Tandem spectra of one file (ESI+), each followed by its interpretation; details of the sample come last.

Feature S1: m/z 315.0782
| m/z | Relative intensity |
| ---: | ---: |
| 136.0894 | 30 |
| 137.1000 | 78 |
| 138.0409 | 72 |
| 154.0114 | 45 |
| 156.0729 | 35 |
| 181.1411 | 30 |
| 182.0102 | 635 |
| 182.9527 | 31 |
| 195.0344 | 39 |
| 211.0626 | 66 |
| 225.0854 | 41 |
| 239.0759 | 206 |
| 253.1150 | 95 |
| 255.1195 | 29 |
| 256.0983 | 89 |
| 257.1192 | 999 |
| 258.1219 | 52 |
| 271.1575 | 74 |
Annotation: Best ion formula, uncertain: C10H16N2NaO8+. A better scan would help confirm this. Some main peaks are unassigned, so the spectrum may be mixed. Eluted at 121 s.

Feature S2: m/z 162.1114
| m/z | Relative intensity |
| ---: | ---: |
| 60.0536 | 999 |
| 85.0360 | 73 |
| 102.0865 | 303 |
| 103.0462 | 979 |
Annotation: Best ion formula, uncertain: C7H16NO3+. A better scan would help confirm this. Some main peaks are unassigned, so the spectrum may be mixed. Eluted at 121 s.

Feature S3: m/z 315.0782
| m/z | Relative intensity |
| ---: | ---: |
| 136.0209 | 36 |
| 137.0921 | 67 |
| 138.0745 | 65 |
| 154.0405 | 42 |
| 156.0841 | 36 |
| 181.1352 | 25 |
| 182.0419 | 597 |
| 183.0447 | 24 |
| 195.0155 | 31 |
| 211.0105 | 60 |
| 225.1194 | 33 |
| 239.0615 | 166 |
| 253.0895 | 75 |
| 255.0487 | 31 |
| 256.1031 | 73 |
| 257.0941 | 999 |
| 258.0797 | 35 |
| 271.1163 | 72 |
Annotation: Best ion formula, uncertain: C10H16N2NaO8+. A better scan would help confirm this. Some main peaks are unassigned, so the spectrum may be mixed. Eluted at 122 s.

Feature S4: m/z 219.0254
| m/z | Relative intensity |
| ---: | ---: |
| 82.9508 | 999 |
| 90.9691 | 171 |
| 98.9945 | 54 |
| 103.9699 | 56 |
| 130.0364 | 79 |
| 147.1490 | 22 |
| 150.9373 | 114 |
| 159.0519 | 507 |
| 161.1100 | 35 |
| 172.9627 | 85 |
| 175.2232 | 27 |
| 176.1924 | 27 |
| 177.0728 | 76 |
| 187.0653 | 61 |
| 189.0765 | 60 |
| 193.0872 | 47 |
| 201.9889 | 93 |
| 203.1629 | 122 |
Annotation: Likely inorganic or metal-containing ion. A better scan would help confirm this. Confidence 0.77. Eluted at 122 s.

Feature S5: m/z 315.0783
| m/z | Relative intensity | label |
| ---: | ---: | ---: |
| 135.9989 | 33 |  |
| 137.1199 | 70 |  |
| 138.0569 | 61 |  |
| 153.9991 | 39 |  |
| 156.1306 | 31 |  |
| 181.0966 | 27 |  |
| 182.0090 | 591 | C7H4NO5+ |
| 182.9667 | 26 |  |
| 195.0635 | 35 |  |
| 211.0591 | 58 | C8H12NaO5+ |
| 225.1019 | 33 |  |
| 239.0868 | 209 |  |
| 253.1570 | 98 |  |
| 255.0470 | 28 |  |
| 256.1104 | 81 |  |
| 257.0865 | 999 |  |
| 258.1030 | 45 |  |
| 271.1299 | 89 |  |
Annotation: Likely EDTA, O=C(O)CN(CCN(CC(=O)O)CC(=O)O)CC(=O)O (C10H16N2O8, [M+Na]+). A better scan would help confirm this. Confidence 0.81. Eluted at 123 s.
Candidates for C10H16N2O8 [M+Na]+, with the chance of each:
- EDTA, O=C(O)CN(CCN(CC(=O)O)CC(=O)O)CC(=O)O, p=0.81
- something else, p=0.19

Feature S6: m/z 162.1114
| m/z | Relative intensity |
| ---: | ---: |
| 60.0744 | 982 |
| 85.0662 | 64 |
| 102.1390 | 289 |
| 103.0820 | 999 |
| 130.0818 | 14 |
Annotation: Best ion formula, uncertain: C7H16NO3+. A better scan would help confirm this. Some main peaks are unassigned, so the spectrum may be mixed. Eluted at 123 s.

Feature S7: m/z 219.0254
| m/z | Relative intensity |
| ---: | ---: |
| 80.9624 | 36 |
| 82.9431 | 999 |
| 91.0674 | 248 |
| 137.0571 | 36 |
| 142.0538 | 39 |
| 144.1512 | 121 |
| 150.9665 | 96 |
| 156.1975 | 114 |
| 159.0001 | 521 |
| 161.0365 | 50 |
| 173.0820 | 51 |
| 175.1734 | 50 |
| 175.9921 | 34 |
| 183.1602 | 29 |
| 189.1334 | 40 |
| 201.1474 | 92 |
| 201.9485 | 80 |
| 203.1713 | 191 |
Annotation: Likely inorganic or metal-containing ion. A better scan would help confirm this. Confidence 0.76. Eluted at 123 s.

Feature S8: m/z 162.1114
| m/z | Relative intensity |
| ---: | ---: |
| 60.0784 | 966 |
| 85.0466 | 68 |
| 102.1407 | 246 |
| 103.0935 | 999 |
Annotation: Best ion formula, uncertain: C7H16NO3+. A better scan would help confirm this. Some main peaks are unassigned, so the spectrum may be mixed. Eluted at 124 s.

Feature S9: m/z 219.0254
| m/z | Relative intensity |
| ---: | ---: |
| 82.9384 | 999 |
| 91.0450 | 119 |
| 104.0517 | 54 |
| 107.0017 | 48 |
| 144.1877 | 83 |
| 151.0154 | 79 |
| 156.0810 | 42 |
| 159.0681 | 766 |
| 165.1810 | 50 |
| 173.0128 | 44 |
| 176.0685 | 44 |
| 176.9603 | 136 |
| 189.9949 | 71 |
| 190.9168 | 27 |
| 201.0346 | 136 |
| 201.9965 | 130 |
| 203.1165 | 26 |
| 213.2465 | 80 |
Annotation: Likely inorganic or metal-containing ion. A better scan would help confirm this. Confidence 0.76. Eluted at 124 s.

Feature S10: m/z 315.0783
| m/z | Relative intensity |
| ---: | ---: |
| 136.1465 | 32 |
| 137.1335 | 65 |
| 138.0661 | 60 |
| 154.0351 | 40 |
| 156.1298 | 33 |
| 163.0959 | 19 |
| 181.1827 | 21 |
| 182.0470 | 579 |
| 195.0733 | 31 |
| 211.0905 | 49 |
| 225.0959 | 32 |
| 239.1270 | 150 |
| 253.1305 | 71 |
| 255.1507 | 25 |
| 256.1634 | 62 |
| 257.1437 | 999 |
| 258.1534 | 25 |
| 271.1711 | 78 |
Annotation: Best ion formula, uncertain: C10H16N2NaO8+. A better scan would help confirm this. Some main peaks are unassigned, so the spectrum may be mixed. Eluted at 124 s.

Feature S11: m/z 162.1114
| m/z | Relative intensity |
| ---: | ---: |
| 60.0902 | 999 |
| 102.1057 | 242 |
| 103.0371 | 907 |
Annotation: Best ion formula, uncertain: C7H16NO3+. A better scan would help confirm this. Some main peaks are unassigned, so the spectrum may be mixed. Eluted at 125 s.

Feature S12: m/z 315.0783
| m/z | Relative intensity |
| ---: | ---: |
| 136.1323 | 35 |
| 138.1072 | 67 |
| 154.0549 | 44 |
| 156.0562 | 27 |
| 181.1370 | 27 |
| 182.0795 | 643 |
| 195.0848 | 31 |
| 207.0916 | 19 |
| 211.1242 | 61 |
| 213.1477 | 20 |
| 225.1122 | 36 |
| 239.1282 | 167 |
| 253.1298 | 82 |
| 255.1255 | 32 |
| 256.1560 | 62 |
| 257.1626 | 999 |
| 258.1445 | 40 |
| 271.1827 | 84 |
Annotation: Best ion formula, uncertain: C10H16N2NaO8+. A better scan would help confirm this. Some main peaks are unassigned, so the spectrum may be mixed. Eluted at 125 s.

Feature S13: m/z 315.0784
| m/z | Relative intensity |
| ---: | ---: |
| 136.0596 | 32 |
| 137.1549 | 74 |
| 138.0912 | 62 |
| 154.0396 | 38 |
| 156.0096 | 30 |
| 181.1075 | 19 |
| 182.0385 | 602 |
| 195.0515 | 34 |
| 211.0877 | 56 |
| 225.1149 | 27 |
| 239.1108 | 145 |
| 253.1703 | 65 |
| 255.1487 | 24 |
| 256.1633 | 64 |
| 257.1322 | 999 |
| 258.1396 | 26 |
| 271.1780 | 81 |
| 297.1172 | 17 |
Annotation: Best ion formula, uncertain: C10H16N2NaO8+. A better scan would help confirm this. Some main peaks are unassigned, so the spectrum may be mixed. Eluted at 126 s.

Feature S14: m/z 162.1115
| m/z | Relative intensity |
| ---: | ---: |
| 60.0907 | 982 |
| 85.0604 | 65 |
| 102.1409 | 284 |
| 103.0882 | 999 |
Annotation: Best ion formula, uncertain: C7H16NO3+. A better scan would help confirm this. Some main peaks are unassigned, so the spectrum may be mixed. Eluted at 126 s.

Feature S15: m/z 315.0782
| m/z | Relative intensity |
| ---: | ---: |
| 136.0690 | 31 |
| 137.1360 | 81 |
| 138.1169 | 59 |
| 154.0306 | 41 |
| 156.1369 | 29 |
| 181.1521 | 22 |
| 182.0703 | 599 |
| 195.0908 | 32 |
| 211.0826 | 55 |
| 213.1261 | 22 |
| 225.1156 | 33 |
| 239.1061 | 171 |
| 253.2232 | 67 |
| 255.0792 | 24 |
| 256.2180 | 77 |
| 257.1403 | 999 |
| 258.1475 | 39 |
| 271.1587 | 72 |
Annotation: Best ion formula, uncertain: C10H16N2NaO8+. A better scan would help confirm this. Some main peaks are unassigned, so the spectrum may be mixed. Eluted at 127 s.

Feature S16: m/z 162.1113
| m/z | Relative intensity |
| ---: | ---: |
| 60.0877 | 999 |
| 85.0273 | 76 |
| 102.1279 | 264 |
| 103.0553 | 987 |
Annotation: Best ion formula, uncertain: C7H16NO3+. A better scan would help confirm this. Some main peaks are unassigned, so the spectrum may be mixed. Eluted at 127 s.

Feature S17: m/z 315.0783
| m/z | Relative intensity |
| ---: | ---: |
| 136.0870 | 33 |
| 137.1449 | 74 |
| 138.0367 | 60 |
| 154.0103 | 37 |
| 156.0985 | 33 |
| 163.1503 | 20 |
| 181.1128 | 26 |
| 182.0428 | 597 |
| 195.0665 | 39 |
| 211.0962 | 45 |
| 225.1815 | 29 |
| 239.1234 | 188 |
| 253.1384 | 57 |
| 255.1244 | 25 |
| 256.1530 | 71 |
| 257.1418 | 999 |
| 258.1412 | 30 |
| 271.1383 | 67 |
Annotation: Best ion formula, uncertain: C10H16N2NaO8+. A better scan would help confirm this. Some main peaks are unassigned, so the spectrum may be mixed. Eluted at 128 s.

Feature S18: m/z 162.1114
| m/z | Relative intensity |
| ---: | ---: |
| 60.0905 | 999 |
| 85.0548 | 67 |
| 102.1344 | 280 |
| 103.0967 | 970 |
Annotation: Best ion formula, uncertain: C7H16NO3+. A better scan would help confirm this. Some main peaks are unassigned, so the spectrum may be mixed. Eluted at 128 s.

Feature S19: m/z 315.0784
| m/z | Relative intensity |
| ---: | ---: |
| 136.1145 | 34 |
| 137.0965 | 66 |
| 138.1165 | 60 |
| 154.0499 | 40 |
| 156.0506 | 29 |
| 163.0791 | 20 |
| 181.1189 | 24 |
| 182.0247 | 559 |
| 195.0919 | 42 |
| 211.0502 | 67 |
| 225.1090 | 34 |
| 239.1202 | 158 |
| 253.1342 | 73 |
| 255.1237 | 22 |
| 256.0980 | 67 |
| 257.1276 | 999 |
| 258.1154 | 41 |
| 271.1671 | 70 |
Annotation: Best ion formula, uncertain: C10H16N2NaO8+. A better scan would help confirm this. Some main peaks are unassigned, so the spectrum may be mixed. Eluted at 128 s.

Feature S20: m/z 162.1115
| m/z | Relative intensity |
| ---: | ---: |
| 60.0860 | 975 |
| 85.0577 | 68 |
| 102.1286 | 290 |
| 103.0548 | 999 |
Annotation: Best ion formula, uncertain: C7H16NO3+. A better scan would help confirm this. Some main peaks are unassigned, so the spectrum may be mixed. Eluted at 129 s.

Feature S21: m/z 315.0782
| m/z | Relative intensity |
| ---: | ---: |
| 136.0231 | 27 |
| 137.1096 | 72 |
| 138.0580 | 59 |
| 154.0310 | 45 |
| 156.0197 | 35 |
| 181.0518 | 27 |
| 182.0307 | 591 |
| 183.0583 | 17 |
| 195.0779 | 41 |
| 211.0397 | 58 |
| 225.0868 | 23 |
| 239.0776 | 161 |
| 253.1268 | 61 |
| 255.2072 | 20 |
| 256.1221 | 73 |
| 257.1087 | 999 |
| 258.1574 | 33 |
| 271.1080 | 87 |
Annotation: Best ion formula, uncertain: C10H16N2NaO8+. A better scan would help confirm this. Some main peaks are unassigned, so the spectrum may be mixed. Eluted at 129 s.

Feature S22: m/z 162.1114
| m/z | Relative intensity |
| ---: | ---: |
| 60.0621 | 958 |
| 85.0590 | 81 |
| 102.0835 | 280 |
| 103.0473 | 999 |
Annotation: Best ion formula, uncertain: C7H16NO3+. A better scan would help confirm this. Some main peaks are unassigned, so the spectrum may be mixed. Eluted at 130 s.

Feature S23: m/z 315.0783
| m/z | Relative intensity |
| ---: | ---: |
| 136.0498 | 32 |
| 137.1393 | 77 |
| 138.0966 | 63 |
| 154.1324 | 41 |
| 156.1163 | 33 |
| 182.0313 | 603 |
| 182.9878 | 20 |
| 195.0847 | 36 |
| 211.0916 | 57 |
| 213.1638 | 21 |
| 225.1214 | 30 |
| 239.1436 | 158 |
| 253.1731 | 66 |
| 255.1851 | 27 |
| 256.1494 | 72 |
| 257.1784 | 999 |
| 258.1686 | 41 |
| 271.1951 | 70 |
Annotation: Best ion formula, uncertain: C10H16N2NaO8+. A better scan would help confirm this. Some main peaks are unassigned, so the spectrum may be mixed. Eluted at 130 s.

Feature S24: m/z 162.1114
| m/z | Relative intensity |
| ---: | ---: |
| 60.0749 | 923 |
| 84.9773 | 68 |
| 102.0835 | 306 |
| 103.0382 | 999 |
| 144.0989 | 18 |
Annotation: Best ion formula, uncertain: C7H16NO3+. A better scan would help confirm this. Some main peaks are unassigned, so the spectrum may be mixed. Eluted at 130 s.

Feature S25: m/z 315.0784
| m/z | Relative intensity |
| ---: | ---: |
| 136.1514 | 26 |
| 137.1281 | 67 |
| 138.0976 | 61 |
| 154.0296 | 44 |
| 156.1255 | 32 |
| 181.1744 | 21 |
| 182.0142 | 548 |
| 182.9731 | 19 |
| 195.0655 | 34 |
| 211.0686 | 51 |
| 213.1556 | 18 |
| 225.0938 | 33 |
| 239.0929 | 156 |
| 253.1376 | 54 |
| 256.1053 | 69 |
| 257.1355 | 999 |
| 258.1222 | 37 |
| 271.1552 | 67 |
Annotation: Best ion formula, uncertain: C10H16N2NaO8+. A better scan would help confirm this. Some main peaks are unassigned, so the spectrum may be mixed. Eluted at 131 s.

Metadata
MS platform: LTQ Orbitrap Velos (Thermo Scientific)
Run type: pooled QC
Data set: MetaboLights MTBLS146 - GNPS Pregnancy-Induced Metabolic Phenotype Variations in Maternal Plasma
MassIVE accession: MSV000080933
